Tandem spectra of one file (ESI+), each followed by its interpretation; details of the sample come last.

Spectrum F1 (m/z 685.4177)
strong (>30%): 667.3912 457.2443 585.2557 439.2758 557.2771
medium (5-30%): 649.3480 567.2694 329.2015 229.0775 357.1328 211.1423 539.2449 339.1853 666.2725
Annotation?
Ion formula probably C36H61O12+. A better scan would help confirm this. Some main peaks are unassigned, so the spectrum may be mixed. RT = 364 s

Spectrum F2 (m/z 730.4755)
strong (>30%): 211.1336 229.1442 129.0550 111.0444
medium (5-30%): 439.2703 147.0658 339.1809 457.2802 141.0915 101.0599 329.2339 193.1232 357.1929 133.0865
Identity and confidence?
Likely formula C38H64O12 ([M+NH4]+, ion C38H68NO12+). (p = 0.87). RT = 365 s.
Fragment ions: 101.0599: C5H9O2+ | 111.0444: C6H7O2+ | 129.0550: C6H9O3+ | 133.0865: C6H13O3+ | 141.0915: C8H13O2+ | 147.0658: C6H11O4+ | 193.1232: C12H17O2+ | 211.1336: C12H19O3+ | 229.1442: C12H21O4+ | 329.2339: C18H33O5+ | 339.1809: C18H27O6+ | 357.1929: C18H29O7+ | 439.2703: C24H39O7+ | 457.2802: C24H41O8+

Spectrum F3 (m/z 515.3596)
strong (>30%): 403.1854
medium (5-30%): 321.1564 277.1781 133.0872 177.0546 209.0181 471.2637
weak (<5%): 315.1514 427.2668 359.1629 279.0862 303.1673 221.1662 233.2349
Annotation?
Composition C28H51O8+; not identified further. A better scan would help confirm this. Some main peaks are unassigned, so the spectrum may be mixed. RT = 367 s

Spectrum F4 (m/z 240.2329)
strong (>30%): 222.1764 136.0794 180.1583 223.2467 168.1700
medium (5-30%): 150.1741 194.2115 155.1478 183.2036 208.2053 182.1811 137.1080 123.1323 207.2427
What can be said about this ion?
Ion formula probably C15H30NO+. A better scan would help confirm this. Some main peaks are unassigned, so the spectrum may be mixed. RT = 368 s

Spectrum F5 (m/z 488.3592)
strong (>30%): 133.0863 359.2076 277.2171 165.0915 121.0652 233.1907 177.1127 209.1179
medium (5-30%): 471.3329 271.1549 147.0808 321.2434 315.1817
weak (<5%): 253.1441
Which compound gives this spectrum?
Likely CC(C)(C)CC(C)(C)c1ccc(OCCOCCOCCOCCOCCOCCO)cc1 (C26H46O7, [M+NH4]+). Likely class: Benzene and substituted derivatives. (p = 0.73). RT = 374 s.
Fragment ions: 121.0652: C8H9O+ | 147.0808: C10H11O+ | 165.0915: C10H13O2+ | 209.1179: C12H17O3+ | 233.1907: C16H25O+ from *CCOc1ccc(C(C)(C)CC(C)(C)C)cc1 | 253.1441: C14H21O4+ | 271.1549: C14H23O5+ | 315.1817: C16H27O6+ (C10H23NO lost) | 359.2076: C18H31O7+ from *c1ccc(OCCOCCOCCOCCOCCOCCO)cc1 | 471.3329: C26H47O7+ (NH3 lost)
Structure candidates for C26H46O7 [M+NH4]+, most likely first: CC(C)(C)CC(C)(C)c1ccc(OCCOCCOCCOCCOCCOCCO)cc1 (0.73) | none of these (0.27)

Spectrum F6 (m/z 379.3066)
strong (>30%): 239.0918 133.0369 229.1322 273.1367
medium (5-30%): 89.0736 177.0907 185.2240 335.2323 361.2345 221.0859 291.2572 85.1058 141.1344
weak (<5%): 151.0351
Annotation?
Composition C20H43O6+; not identified further. A better scan would help confirm this. Some main peaks are unassigned, so the spectrum may be mixed. RT = 381 s

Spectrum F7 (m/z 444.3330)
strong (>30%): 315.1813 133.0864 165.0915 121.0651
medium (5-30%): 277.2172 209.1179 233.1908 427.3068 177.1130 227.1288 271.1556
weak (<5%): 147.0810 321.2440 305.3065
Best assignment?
Likely CC(C)(C)CC(C)(C)c1ccc(OCCOCCOCCOCCOCCO)cc1 (C24H42O6, [M+NH4]+). Likely class: Benzene and substituted derivatives. (p = 0.71). RT = 382 s.
Fragment ions: 121.0651: C8H9O+ | 147.0810: C10H11O+ | 165.0915: C10H13O2+ | 209.1179: C12H17O3+ | 227.1288: C12H19O4+ | 233.1908: C16H25O+ from *CCOc1ccc(C(C)(C)CC(C)(C)C)cc1 | 271.1556: C14H23O5+ (C10H23NO lost) | 315.1813: C16H27O6+ from *c1ccc(OCCOCCOCCOCCOCCO)cc1 | 427.3068: C24H43O6+ (NH3 lost)
Structure candidates for C24H42O6 [M+NH4]+, most likely first: CC(C)(C)CC(C)(C)c1ccc(OCCOCCOCCOCCOCCO)cc1 (0.71) | CCCCCC(C)(C)c1ccc(OCCOCCOCCOCCOCCO)cc1 (0.04) | none of these (0.25)

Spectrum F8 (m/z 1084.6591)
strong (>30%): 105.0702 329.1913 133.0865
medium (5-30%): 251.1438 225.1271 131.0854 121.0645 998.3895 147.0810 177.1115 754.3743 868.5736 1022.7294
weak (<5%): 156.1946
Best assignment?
Low-mass fragments fit 133.0865 C6H13O3+, 131.0854 C10H11+, 105.0702 C8H9+. Commonly read as 133.0865 (polyethylene glycol unit), though other structures fit. No formula scored well. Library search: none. RT = 385 s

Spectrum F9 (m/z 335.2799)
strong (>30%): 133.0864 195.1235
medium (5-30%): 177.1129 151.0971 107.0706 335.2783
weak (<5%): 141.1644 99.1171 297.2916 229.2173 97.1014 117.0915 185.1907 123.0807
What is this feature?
Tentatively 2-[2-[2-(2-decoxyethoxy)ethoxy]ethoxy]ethanol, CCCCCCCCCCOCCOCCOCCOCCO or a related isomer (C18H38O5, [M+H]+). Likely class: Organooxygen compounds. (p = 0.63). RT = 388 s.
Fragment ions: 107.0706: C4H11O3+ | 151.0971: C6H15O4+ (C12H24O lost) | 195.1235: C8H19O5+ (C10H20 lost) | 335.2783: C18H39O5+ (precursor)
Structure candidates for C18H38O5 [M+H]+, most likely first: 2-[2-[2-(2-decoxyethoxy)ethoxy]ethoxy]ethanol, CCCCCCCCCCOCCOCCOCCOCCO (0.63) | 2-[2-[2-[2-(8-methylnonoxy)ethoxy]ethoxy]ethoxy]ethanol, CC(C)CCCCCCCOCCOCCOCCOCCO (0.05) | none of these (0.32)

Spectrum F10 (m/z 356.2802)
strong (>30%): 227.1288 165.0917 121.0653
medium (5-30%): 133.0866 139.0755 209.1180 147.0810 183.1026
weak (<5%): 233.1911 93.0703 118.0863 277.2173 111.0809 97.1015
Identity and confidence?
[M+NH4]+ of C20H34O4; best candidate, uncertain: CC(C)(C)CC(C)(C)c1ccc(OCCOCCOCCO)cc1. Likely class: Benzene and substituted derivatives. (p = 0.64). RT = 389 s.
Fragment ions: 121.0653: C8H9O+ | 139.0755: C8H11O2+ | 147.0810: C10H11O+ | 165.0917: C10H13O2+ (C10H25NO2 lost) | 183.1026: C10H15O3+ (C10H23NO lost) | 227.1288: C12H19O4+ (C8H19N lost)
Structure candidates for C20H34O4 [M+NH4]+, most likely first: CC(C)(C)CC(C)(C)c1ccc(OCCOCCOCCO)cc1 (0.64) | CCCCCC(C)(C)c1ccc(OCCOCCOCCO)cc1 (0.06) | none of these (0.30)

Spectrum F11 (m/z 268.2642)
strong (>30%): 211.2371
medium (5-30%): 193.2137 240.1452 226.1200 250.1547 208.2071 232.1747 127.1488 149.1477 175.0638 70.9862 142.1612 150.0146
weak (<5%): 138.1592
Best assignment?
Ion formula probably C17H34NO+. A better scan would help confirm this. Some main peaks are unassigned, so the spectrum may be mixed. RT = 391 s

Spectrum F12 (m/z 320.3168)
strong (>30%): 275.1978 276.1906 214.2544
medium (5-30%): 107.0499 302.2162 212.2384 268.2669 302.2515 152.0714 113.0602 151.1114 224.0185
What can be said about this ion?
Ion formula probably C18H42NO3+. This ion alone may not settle the call. RT = 391 s

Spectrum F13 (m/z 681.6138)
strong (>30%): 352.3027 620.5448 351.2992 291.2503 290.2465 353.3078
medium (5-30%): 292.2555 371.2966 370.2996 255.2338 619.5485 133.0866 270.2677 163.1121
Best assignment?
Low-mass fragments fit 133.0866 C6H13O3+. No formula scored well. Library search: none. RT = 398 s

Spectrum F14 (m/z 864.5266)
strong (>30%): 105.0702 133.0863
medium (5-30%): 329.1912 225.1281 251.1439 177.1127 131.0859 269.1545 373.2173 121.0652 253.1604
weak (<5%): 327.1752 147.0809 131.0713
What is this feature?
Low-mass fragments fit 133.0863 C6H13O3+, 131.0859 C10H11+, 121.0652 C8H9O+, 105.0702 C8H9+. Commonly read as 133.0863 (polyethylene glycol unit), though other structures fit. No formula scored well. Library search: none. RT = 400 s

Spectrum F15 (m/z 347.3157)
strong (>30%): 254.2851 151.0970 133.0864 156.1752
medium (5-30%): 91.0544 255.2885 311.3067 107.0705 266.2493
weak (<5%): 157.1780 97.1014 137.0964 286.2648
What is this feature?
Likely formula C20H42O4 ([M+H]+, ion C20H43O4+). RT = 401 s

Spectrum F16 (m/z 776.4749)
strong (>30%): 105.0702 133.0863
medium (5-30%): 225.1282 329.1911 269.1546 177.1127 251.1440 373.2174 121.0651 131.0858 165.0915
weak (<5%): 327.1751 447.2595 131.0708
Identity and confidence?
Low-mass fragments fit 133.0863 C6H13O3+, 131.0858 C10H11+, 121.0651 C8H9O+, 105.0702 C8H9+. Commonly read as 133.0863 (polyethylene glycol unit), though other structures fit. No formula scored well. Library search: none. RT = 409 s

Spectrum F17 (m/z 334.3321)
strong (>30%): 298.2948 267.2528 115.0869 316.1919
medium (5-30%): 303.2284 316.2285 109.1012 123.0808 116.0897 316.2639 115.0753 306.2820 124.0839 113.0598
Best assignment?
Low-mass fragments fit 123.0808 C8H11O+, 115.0869 C5H11N2O+, 109.1012 C8H13+. No formula scored well. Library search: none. RT = 414 s

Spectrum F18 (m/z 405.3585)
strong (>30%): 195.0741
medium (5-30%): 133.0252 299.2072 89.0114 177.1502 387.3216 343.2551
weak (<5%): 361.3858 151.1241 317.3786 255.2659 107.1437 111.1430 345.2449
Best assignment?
Composition C23H49O5+; not identified further. A better scan would help confirm this. Some main peaks are unassigned, so the spectrum may be mixed. RT = 419 s

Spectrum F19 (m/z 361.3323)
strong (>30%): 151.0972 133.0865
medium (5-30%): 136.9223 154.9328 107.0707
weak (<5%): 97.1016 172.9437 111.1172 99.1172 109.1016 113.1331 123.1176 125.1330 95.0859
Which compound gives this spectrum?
Tentatively 2-[2-(2-pentadecoxyethoxy)ethoxy]ethanol, CCCCCCCCCCCCCCCOCCOCCOCCO or a related isomer (C21H44O4, [M+H]+). Likely class: Organooxygen compounds. (p = 0.52). RT = 419 s.
Fragment ions: 97.1016: C7H13+ | 107.0707: C4H11O3+ | 151.0972: C6H15O4+
Structure candidates for C21H44O4 [M+H]+, most likely first: 2-[2-(2-pentadecoxyethoxy)ethoxy]ethanol, CCCCCCCCCCCCCCCOCCOCCOCCO (0.39) | none of these (0.61)

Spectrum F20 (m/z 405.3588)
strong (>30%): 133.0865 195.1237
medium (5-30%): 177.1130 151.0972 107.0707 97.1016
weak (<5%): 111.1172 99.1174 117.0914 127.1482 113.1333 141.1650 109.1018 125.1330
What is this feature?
Likely formula C23H48O5 ([M+H]+, ion C23H49O5+). Likely class: Organooxygen compounds. (p = 0.99). RT = 428 s.
Fragment ions: 97.1016: C7H13+ | 107.0707: C4H11O3+ | 151.0972: C6H15O4+ | 195.1237: C8H19O5+
Structure candidates for C23H48O5 [M+H]+, most likely first: 2-[2-[2-(2-pentadecoxyethoxy)ethoxy]ethoxy]ethanol, CCCCCCCCCCCCCCCOCCOCCOCCOCCO (0.30) | none of these (0.70)

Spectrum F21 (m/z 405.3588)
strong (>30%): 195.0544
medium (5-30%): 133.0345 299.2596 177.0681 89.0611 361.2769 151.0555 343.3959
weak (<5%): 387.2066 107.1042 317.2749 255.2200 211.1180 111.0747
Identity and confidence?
Composition C23H49O5+; not identified further. A better scan would help confirm this. Some main peaks are unassigned, so the spectrum may be mixed. RT = 428 s

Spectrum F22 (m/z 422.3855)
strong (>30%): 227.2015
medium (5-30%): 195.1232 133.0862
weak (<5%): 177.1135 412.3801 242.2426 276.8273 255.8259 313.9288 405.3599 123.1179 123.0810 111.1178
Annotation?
Likely formula C23H48O5 ([M+NH4]+, ion C23H52NO5+). (p = 0.83). RT = 428 s.
Fragment ions: 195.1232: C8H19O5+ | 227.2015: C14H27O2+ (C9H25NO3 lost)
Structure candidates for C23H48O5 [M+NH4]+, most likely first: 2-[2-[2-(2-pentadecoxyethoxy)ethoxy]ethoxy]ethanol, CCCCCCCCCCCCCCCOCCOCCOCCOCCO (0.48) | CC(C)CCCC(C)CCCC(C)CCOCCOCCOCCOCCO (0.03) | none of these (0.49)

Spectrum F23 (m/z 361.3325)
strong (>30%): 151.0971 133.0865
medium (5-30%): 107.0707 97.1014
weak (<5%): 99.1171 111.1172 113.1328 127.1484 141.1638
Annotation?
Tentatively 2-[2-(2-pentadecoxyethoxy)ethoxy]ethanol, CCCCCCCCCCCCCCCOCCOCCOCCO or a related isomer (C21H44O4, [M+H]+). Likely class: Organooxygen compounds. (p = 0.52). RT = 429 s.
Fragment ions: 97.1014: C7H13+ | 107.0707: C4H11O3+ | 151.0971: C6H15O4+
Structure candidates for C21H44O4 [M+H]+, most likely first: 2-[2-(2-pentadecoxyethoxy)ethoxy]ethanol, CCCCCCCCCCCCCCCOCCOCCOCCO (0.40) | none of these (0.60)

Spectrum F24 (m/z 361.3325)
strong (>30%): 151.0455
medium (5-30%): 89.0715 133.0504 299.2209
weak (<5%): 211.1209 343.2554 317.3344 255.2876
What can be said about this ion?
Composition C21H45O4+; not identified further. A better scan would help confirm this. Some main peaks are unassigned, so the spectrum may be mixed. RT = 429 s

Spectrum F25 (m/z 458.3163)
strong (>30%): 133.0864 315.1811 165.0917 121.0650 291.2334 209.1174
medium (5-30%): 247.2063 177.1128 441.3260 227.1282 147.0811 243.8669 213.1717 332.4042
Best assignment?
Low-mass fragments fit 133.0864 C6H13O3+, 121.0650 C8H9O+. Commonly read as 133.0864 (polyethylene glycol unit), though other structures fit. No formula scored well. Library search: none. RT = 429 s

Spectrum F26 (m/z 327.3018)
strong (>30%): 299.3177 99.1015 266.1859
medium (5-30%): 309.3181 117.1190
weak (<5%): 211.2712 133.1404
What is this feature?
Ion formula probably C19H39N2O2+. Some main peaks are unassigned, so the spectrum may be mixed. RT = 430 s

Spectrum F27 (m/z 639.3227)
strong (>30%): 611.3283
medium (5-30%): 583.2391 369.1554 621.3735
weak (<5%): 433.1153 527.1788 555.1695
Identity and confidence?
[M+H]+ of C42H42N2O4; best candidate, uncertain: c1cc2cc(c1)OCCCCCCOc1ccc(cc1)-c1ccc3ccc4ccc(nc4c3n1)-c1ccc(cc1)OCCCCCCO2. (p = 0.60). RT = 442 s.
Fragment ions: 611.3283: C41H43N2O3+ (CO lost)
Structure candidates for C42H42N2O4 [M+H]+, most likely first: c1cc2cc(c1)OCCCCCCOc1ccc(cc1)-c1ccc3ccc4ccc(nc4c3n1)-c1ccc(cc1)OCCCCCCO2 (0.60) | none of these (0.40)

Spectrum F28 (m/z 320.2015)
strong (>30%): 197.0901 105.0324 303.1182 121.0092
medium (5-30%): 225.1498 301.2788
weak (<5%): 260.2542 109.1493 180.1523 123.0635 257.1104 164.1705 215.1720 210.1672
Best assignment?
Composition C22H26NO+; not identified further. A better scan would help confirm this. Some main peaks are unassigned, so the spectrum may be mixed. RT = 442 s

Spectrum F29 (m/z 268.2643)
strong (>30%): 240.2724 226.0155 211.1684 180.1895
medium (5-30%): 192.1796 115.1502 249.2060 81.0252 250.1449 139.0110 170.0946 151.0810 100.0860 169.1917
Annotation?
Ion formula probably C17H34NO+. A better scan would help confirm this. Some main peaks are unassigned, so the spectrum may be mixed. RT = 445 s

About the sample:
Sample origin: Homo sapiens
Mass spectrometer: LTQ Orbitrap Velos
Preparation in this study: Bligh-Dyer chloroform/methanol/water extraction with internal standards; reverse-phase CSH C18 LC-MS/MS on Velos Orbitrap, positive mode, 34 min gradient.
Sample metadata: material: cells; time: 24 h; strain: HEK293T-ACE2; treatment: SARS-CoV-2 infection (USA-WA1/2020)
Dataset: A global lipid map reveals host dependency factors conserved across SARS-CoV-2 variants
